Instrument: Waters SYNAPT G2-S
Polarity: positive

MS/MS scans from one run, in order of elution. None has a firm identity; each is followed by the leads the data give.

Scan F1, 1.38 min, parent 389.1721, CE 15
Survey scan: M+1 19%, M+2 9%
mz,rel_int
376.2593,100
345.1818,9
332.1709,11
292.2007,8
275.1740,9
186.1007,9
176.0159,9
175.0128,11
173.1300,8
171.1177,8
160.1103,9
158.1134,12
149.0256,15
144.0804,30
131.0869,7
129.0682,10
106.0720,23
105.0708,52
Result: Fragments with one fitting formula: 171.1177 C13H15+, 105.0708 C8H9+.

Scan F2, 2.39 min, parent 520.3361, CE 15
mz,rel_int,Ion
520.3400,10,C26H51NO7P+ (precursor)
503.2563,6,
502.2599,15,
485.2504,8,
484.2484,19,
395.2541,19,
359.2356,10,C19H36O4P+
185.0761,4,
184.0739,100,C5H15NO4P+
148.0041,25,
125.0016,14,
124.9976,5,
104.1074,25,C5H14NO+
Result: A weak lead: LPC 18:2, C26H50NO7P, [M+H]+. This scan alone may not settle the call. The spectrum may be mixed.

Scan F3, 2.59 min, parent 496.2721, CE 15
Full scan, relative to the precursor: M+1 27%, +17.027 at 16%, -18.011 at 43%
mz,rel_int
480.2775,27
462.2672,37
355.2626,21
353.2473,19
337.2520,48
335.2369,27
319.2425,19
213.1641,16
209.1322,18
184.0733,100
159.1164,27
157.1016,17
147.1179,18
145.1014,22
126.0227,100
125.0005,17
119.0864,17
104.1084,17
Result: Fragments with one fitting formula: 157.1016 C12H13+, 147.1179 C11H15+, 145.1014 C11H13+, 119.0864 C9H11+.

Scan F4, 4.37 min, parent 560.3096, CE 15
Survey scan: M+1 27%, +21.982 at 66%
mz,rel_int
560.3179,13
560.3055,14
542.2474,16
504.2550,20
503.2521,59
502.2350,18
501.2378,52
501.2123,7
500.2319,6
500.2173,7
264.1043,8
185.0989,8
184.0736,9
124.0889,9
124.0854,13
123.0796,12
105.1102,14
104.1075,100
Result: Mass differences fit C3H9N to 501.2378. Fragments with one fitting formula: 104.1075 C5H14NO+.

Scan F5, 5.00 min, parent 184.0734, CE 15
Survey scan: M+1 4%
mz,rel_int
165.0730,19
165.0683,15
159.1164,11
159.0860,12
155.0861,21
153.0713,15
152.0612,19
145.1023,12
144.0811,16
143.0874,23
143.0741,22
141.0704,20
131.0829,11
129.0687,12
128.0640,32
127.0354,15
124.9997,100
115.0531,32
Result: Ion formula C5H15NO4P+; adduct and structure open. Possibly formed in the source. Much of the strong signal is not assigned to this ion.

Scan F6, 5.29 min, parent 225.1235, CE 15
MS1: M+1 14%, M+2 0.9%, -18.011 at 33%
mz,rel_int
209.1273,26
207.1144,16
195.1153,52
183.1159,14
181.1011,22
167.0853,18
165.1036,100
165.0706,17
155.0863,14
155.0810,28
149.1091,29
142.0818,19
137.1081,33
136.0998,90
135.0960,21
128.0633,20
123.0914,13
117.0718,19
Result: Tentative composition C11H17N2O3+. This scan alone may not settle the call.

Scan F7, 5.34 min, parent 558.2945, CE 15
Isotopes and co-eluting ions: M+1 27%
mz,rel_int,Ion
558.2983,30,C26H50KNO7P+ (precursor)
503.2498,13,
502.2456,8,
501.2384,20,C23H43KO7P+ (loss of C3H7N)
501.2266,11,
500.2271,11,
499.2212,63,
104.1076,100,C5H14NO+
Result: A weak lead: LPC 18:2, C26H50NO7P, [M+K]+.

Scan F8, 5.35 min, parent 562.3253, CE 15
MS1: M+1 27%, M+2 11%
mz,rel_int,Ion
562.3239,44,C26H54KNO7P+ (precursor)
520.3254,9,
520.3151,8,
507.2483,24,
505.2641,11,
505.2009,6,
504.2573,18,
504.2461,11,
503.2532,100,C23H45KO7P+ (loss of C3H9N)
490.2342,8,C21H42KNO7P+ (loss of C5H12)
341.3073,46,C21H41O3+
341.2998,32,
339.2890,10,C21H39O3+
301.3487,10,
185.0965,9,C13H13O+
155.0115,26,
154.0374,7,
104.1071,75,C5H14NO+
Result: Tentative composition C26H54KNO7P+. This ion alone may not settle the call.
